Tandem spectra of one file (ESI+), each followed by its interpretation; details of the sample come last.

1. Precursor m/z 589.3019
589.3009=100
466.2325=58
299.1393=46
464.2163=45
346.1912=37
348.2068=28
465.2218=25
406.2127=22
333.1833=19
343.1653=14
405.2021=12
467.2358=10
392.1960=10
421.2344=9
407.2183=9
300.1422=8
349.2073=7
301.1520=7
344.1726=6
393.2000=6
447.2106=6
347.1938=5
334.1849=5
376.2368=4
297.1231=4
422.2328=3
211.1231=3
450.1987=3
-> C33H41N4O6+; most likely C33H40N4O6 as [M+H]+. No structure assigned. Likely class: Tetrapyrroles and derivatives. It comes off at 283 s.
Possible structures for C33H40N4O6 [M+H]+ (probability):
CC=C1C(=CC2=NC(=Cc3[nH]c(CC4NC(=O)C(CC)=C4C)c(C)c3CCC(=O)O)C(CCC(=O)O)=C2C)NC(=O)C1C (in silico), p=0.13
not listed, p=0.87
Fragment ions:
589.3009 = precursor
466.2325 = C26H32N3O5+ (C7H9NO lost)
464.2163 = C26H30N3O5+ (C7H11NO lost)
422.2328 = C26H32NO4+ (C7H9N3O2 lost)
421.2344 = C22H33N2O6+ (C11H8N2 lost)
406.2127 = C24H28N3O3+ (C9H13NO3 lost)
405.2021 = C21H29N2O6+ (C12H12N2 lost)
393.2000 = C20H29N2O6+ (C13H12N2 lost)
392.1960 = C23H26N3O3+ (C10H15NO3 lost)
376.2368 = C24H30N3O+
348.2068 = C22H26N3O+
346.1912 = C22H24N3O+
344.1726 = C19H24N2O4+•
343.1653 = C19H23N2O4+
301.1520 = C14H23NO6+•
299.1393 = C17H19N2O3+
297.1231 = C17H17N2O3+
211.1231 = C14H15N2+

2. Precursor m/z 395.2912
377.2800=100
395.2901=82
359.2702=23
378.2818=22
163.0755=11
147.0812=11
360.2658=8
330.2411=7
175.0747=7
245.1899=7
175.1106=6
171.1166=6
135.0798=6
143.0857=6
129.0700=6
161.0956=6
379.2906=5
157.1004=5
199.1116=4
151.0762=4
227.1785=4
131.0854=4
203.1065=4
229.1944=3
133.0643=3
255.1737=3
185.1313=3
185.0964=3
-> Ion formula probably C22H39N2O4+. This ion alone may not settle the call. It comes off at 288 s.
Fragment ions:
395.2901 = precursor
377.2800 = C22H37N2O3+ (H2O lost)
359.2702 = C22H35N2O2+ (2 H2O lost)
330.2411 = C21H32NO2+ (CH7NO2 lost)
245.1899 = C17H25O+ (C5H14N2O3 lost)
199.1116 = C14H15O+ (C8H24N2O3 lost)
175.1106 = C12H15O+
175.0747 = C11H11O2+
171.1166 = C13H15+
163.0755 = C10H11O2+
161.0956 = C11H13O+
157.1004 = C12H13+
147.0812 = C10H11O+
143.0857 = C11H11+
135.0798 = C9H11O+
129.0700 = C10H9+

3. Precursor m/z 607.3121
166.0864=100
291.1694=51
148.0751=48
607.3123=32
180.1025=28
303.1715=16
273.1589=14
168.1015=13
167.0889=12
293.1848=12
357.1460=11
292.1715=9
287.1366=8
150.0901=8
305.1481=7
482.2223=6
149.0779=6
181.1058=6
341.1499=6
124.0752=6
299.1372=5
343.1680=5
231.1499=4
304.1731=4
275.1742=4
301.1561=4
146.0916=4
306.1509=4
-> Ion formula probably C33H43N4O7+. Likely class: Tetrapyrroles and derivatives. It comes off at 290 s.
Fragment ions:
607.3123 = precursor
357.1460 = C22H19N3O2+•
343.1680 = C24H23O2+
341.1499 = C19H21N2O4+
305.1481 = C16H21N2O4+
303.1715 = C20H21N3+•
299.1372 = C17H19N2O3+
293.1848 = C16H25N2O3+
291.1694 = C16H23N2O3+
275.1742 = C16H23N2O2+
273.1589 = C16H21N2O2+
180.1025 = C10H14NO2+
168.1015 = C9H14NO2+
166.0864 = C9H12NO2+
148.0751 = C9H10NO+
124.0752 = C7H10NO+

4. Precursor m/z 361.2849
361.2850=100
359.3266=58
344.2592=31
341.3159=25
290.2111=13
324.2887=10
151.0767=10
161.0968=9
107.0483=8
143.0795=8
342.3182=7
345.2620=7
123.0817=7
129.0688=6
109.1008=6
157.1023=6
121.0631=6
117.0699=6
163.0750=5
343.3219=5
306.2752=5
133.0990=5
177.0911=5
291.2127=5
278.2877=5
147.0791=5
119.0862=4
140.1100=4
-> Ion formula probably C22H37N2O2+. This ion alone may not settle the call. It comes off at 295 s.

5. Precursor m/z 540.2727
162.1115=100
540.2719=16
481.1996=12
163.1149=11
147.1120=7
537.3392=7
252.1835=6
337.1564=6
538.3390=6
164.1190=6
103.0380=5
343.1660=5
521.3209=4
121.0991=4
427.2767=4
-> Mass differences fit C3H9N to 481.1996. Fragments with one fitting formula: 147.1120 C6H15N2O2+. It comes off at 296 s.

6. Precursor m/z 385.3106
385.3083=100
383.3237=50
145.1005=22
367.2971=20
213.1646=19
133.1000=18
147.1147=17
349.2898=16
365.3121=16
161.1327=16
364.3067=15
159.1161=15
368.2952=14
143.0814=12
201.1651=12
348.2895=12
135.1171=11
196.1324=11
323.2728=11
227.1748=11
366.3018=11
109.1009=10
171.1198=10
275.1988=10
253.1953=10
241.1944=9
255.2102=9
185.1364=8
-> Ion formula probably C26H41O2+. It comes off at 304 s.

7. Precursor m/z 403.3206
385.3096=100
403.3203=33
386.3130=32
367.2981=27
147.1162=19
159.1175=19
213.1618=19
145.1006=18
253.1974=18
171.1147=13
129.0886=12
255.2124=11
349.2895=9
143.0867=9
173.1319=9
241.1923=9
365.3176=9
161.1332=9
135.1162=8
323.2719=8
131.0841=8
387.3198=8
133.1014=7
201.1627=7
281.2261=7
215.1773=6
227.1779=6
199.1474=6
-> Ion formula C26H43O3+; adduct and structure open. A better scan would help confirm this. It comes off at 304 s.
Possible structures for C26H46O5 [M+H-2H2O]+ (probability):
CC(CCC(O)CCO)C1CCC2C3C(O)CC4CC(O)CCC4(C)C3CC(O)C12C, p=0.14
not listed, p=0.86
Fragment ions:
403.3203 = precursor
385.3096 = C26H41O2+ (H2O lost)
367.2981 = C26H39O+ (2 H2O lost)
349.2895 = C26H37+ (3 H2O lost)
323.2719 = C24H35+ (C2H8O3 lost)
201.1627 = C15H21+
199.1474 = C15H19+
173.1319 = C13H17+
161.1332 = C12H17+
159.1175 = C12H15+
147.1162 = C11H15+
145.1006 = C11H13+
135.1162 = C10H15+
133.1014 = C10H13+

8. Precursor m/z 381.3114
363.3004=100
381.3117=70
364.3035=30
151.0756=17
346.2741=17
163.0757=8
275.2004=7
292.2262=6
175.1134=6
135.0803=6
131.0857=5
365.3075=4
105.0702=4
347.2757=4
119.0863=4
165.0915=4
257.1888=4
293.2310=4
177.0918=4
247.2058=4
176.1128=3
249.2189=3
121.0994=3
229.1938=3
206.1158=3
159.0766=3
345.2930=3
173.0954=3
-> Ion formula probably C22H41N2O3+. It comes off at 304 s.
Fragment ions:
381.3117 = precursor
363.3004 = C22H39N2O2+ (H2O lost)
346.2741 = C22H36NO2+ (H2O + NH3 lost)
292.2262 = C18H30NO2+ (C4H11NO lost)
163.0757 = C10H11O2+
151.0756 = C9H11O2+
135.0803 = C9H11O+
131.0857 = C10H11+
119.0863 = C9H11+
105.0702 = C8H9+

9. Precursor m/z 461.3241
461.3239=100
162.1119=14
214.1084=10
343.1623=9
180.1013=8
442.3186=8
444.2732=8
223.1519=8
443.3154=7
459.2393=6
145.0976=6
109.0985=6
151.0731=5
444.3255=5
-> Ion formula C26H46NaO5+; adduct and structure open. This ion alone may not settle the call. It comes off at 304 s.

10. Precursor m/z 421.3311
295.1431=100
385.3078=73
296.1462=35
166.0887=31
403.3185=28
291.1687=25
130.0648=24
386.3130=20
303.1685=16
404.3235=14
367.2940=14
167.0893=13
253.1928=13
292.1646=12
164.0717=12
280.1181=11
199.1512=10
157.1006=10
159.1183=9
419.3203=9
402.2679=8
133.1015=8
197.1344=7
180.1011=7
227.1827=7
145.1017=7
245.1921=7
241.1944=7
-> Ion formula probably C26H45O4+. Some main peaks are unassigned, so the spectrum may be mixed. It comes off at 305 s.

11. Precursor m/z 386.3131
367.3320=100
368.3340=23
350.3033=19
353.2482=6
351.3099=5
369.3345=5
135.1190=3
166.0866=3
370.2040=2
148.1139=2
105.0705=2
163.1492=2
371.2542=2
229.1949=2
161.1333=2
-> Ion formula probably C26H41O2+. What was isolated is the M+1 isotope of that ion. It comes off at 306 s.

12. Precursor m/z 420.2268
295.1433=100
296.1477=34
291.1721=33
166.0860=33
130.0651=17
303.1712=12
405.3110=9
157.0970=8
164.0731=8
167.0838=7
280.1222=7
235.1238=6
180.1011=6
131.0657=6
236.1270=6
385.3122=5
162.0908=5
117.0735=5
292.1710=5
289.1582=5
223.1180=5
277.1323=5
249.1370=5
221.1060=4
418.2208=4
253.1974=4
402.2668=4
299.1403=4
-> Ion formula probably C25H30N3O3+. It comes off at 306 s.
Fragment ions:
303.1712 = C17H23N2O3+ (C8H7N lost)
295.1433 = C18H19N2O2+ (C7H11NO lost)
291.1721 = C19H21N3+•
289.1582 = C21H21O+ (C4H9N3O2 lost)
277.1323 = C18H17N2O+ (C7H13NO2 lost)
236.1270 = C13H18NO3+ (C12H12N2 lost)
180.1011 = C10H14NO2+
166.0860 = C9H12NO2+
162.0908 = C10H12NO+
157.0970 = C7H13N2O2+
130.0651 = C9H8N+

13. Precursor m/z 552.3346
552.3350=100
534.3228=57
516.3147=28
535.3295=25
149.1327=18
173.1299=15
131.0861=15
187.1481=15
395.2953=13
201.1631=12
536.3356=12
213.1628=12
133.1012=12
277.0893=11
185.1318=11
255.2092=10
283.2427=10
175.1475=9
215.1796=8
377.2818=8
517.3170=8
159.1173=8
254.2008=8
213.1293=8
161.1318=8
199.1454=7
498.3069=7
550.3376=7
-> Ion formula probably C30H50NO6S+. A better scan would help confirm this. It comes off at 308 s.
Fragment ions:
552.3350 = precursor
535.3295 = C30H49NO5S+•
534.3228 = C30H48NO5S+ (H2O lost)
516.3147 = C30H46NO4S+ (2 H2O lost)
395.2953 = C27H39O2+ (C3H11NO4S lost)
377.2818 = C27H37O+ (C3H13NO5S lost)
283.2427 = C21H31+
277.0893 = C15H17O3S+
255.2092 = C19H27+
215.1796 = C16H23+
213.1628 = C16H21+
201.1631 = C15H21+
187.1481 = C14H19+
185.1318 = C14H17+
175.1475 = C13H19+
161.1318 = C12H17+
159.1173 = C12H15+
149.1327 = C11H17+
133.1012 = C10H13+
131.0861 = C10H11+

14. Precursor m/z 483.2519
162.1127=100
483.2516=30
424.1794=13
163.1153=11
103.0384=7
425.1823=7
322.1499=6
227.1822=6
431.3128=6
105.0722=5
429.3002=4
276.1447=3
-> Fragments with one fitting formula: 162.1127 C7H16NO3+, 103.0384 C4H7O3+. It comes off at 310 s.

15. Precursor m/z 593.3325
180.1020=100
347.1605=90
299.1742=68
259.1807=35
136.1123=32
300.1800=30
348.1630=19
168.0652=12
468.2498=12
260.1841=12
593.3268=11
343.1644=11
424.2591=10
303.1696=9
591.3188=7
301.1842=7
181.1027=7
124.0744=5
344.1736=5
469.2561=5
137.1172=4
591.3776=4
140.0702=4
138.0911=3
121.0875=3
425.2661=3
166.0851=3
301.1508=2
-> Tentatively Urobilinogen, CCC1=C(C)C(Cc2[nH]c(Cc3[nH]c(CC4NC(=O)C(C)=C4CC)c(C)c3CCC(=O)O)c(CCC(=O)O)c2C)NC1=O (C33H44N4O6, [M+H]+). It comes off at 315 s.
Possible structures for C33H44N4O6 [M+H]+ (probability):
Urobilinogen, CCC1=C(C)C(Cc2[nH]c(Cc3[nH]c(CC4NC(=O)C(C)=C4CC)c(C)c3CCC(=O)O)c(CCC(=O)O)c2C)NC1=O, p=0.59
CCC1=C(C)C(Cc2[nH]c(Cc3[nH]c(CC4NC(=O)C(CC)=C4C)c(C)c3CCC(=O)O)c(CCC(=O)O)c2C)NC1=O, p=0.08
not listed, p=0.33
Fragment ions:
593.3268 = precursor
468.2498 = C26H34N3O5+ (C7H11NO lost)
424.2591 = C25H34N3O3+ (C8H11NO3 lost)
347.1605 = C18H23N2O5+
343.1644 = C19H23N2O4+
303.1696 = C17H23N2O3+
299.1742 = C18H23N2O2+
259.1807 = C16H23N2O+
180.1020 = C10H14NO2+
168.0652 = C8H10NO3+
140.0702 = C7H10NO2+
136.1123 = C9H14N+

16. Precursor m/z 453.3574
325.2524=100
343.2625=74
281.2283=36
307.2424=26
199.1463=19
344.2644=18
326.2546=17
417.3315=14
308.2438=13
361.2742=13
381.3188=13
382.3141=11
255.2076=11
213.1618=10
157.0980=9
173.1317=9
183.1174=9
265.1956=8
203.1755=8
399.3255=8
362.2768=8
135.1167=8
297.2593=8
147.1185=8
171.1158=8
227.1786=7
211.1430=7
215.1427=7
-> Ion formula C27H49O5+; adduct and structure open. A better scan would help confirm this. Some main peaks are unassigned, so the spectrum may be mixed. It comes off at 318 s.

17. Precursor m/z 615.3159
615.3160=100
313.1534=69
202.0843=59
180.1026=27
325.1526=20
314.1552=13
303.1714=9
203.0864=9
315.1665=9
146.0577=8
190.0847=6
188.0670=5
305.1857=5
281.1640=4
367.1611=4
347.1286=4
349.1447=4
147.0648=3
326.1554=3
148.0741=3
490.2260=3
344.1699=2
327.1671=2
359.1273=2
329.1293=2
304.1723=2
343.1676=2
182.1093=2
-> Tentatively Urobilinogen, CCC1=C(C)C(Cc2[nH]c(Cc3[nH]c(CC4NC(=O)C(C)=C4CC)c(C)c3CCC(=O)O)c(CCC(=O)O)c2C)NC1=O (C33H44N4O6, [M+Na]+). Likely class: Tetrapyrroles and derivatives. It comes off at 324 s.
Possible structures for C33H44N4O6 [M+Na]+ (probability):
Urobilinogen, CCC1=C(C)C(Cc2[nH]c(Cc3[nH]c(CC4NC(=O)C(C)=C4CC)c(C)c3CCC(=O)O)c(CCC(=O)O)c2C)NC1=O, p=0.55
CCC1=C(C)C(Cc2[nH]c(Cc3[nH]c(CC4NC(=O)C(CC)=C4C)c(C)c3CCC(=O)O)c(CCC(=O)O)c2C)NC1=O, p=0.16
not listed, p=0.29
Fragment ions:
615.3160 = precursor
347.1286 = C22H19O4+
325.1526 = C17H22N2NaO3+
313.1534 = C18H21N2O3+
305.1857 = C17H25N2O3+
303.1714 = C20H24NaO+
281.1640 = C18H21N2O+
202.0843 = C10H13NNaO2+
180.1026 = C10H14NO2+
146.0577 = C7H9NNaO+

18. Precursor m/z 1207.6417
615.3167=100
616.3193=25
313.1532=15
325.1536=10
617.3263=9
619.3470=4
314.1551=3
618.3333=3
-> Ion formula C66H88N8NaO12+; adduct and structure open. Some main peaks are unassigned, so the spectrum may be mixed. It comes off at 324 s.

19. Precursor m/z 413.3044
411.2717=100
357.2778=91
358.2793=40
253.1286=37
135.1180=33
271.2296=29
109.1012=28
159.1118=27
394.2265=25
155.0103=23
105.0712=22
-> Ion formula probably C27H41O3+. A better scan would help confirm this. It comes off at 326 s.

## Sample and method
Source: Homo sapiens
MS platform: maXis
Study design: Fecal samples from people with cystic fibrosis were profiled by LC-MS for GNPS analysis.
Material: feces
Clinical group: cystic fibrosis
Dataset: CF Fecal study
